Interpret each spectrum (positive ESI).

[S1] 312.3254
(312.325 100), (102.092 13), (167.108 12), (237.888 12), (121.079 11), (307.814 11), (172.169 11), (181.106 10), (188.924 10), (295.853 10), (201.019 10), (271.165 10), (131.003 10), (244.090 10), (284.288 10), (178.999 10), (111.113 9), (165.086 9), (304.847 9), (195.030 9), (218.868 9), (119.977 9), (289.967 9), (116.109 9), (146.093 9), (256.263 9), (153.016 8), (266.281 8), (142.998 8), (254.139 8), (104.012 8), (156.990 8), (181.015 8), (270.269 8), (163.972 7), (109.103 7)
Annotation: Best ion formula, uncertain: C20H42NO+. It comes off at 12.1 min.

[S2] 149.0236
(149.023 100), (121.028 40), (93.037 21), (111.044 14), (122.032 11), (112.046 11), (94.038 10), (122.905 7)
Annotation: The ion is C8H5O3+. This scan alone may not settle the call. It comes off at 9.5 min.

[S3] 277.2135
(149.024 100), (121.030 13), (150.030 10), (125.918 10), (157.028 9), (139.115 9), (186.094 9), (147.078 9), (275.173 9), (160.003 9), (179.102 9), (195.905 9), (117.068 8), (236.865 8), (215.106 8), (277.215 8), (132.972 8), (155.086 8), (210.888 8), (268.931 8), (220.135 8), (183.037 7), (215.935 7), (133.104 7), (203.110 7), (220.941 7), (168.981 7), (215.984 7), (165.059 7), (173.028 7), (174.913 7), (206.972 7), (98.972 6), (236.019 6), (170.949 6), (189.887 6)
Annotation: No annotation. It comes off at 9.3 min.

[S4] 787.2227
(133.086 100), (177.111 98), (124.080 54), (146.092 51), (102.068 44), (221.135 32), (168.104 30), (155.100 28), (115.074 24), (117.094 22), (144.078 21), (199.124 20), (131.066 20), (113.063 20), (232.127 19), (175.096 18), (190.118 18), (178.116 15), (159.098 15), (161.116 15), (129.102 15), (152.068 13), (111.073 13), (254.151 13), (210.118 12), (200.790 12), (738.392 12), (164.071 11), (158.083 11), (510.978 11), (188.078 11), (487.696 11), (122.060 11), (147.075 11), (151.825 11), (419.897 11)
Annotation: Fragments with one fitting formula: 147.075 C5H11N2O3+, 122.060 C7H8NO+. It comes off at 6.2 min.

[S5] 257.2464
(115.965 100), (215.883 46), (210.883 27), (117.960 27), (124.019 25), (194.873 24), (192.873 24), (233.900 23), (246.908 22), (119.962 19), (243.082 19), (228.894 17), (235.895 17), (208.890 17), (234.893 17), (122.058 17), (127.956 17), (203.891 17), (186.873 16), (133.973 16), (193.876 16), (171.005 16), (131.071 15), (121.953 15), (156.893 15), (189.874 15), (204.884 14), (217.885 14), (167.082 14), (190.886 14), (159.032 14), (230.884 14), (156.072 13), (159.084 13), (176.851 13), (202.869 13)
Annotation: Best ion formula, uncertain: C16H33O2+. Some main peaks are unassigned, so the spectrum may be mixed. It comes off at 12.4 min.

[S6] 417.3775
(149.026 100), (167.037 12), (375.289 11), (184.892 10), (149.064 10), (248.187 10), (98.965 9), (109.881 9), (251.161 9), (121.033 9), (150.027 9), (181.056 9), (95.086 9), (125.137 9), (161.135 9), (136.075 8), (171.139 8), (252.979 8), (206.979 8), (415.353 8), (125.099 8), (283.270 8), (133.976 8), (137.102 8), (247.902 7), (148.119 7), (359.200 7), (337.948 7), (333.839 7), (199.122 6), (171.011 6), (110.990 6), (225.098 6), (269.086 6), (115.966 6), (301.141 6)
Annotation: Fragments with one fitting formula: 171.139 C10H19O2+, 95.086 C7H11+. It comes off at 13.2 min.

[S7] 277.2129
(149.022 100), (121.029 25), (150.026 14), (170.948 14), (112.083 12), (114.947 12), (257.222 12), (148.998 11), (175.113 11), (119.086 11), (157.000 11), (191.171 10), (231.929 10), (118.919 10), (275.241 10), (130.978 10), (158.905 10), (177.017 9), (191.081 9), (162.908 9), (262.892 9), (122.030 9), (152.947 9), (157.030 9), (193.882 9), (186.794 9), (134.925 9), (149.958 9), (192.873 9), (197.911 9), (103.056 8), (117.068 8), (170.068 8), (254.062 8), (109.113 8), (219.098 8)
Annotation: No annotation. It comes off at 11.0 min.

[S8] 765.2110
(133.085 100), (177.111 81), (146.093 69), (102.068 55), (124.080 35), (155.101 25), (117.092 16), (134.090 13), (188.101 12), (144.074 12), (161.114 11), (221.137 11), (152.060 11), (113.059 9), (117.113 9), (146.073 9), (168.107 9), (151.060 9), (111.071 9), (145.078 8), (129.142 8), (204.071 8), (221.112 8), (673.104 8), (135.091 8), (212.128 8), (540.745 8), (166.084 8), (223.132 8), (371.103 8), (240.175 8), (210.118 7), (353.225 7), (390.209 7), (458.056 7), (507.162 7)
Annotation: Fragments with one fitting formula: 117.113 C4H13N4+, 117.092 C6H13O2+. It comes off at 6.2 min.

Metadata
Acquired on: maXis
Study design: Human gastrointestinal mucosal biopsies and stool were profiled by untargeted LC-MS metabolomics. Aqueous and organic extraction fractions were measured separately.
Sample: run type: blank; method: aqueous extract, maXis
Data set: Human dataset
Keywords: Human, Gastrointestinal tract
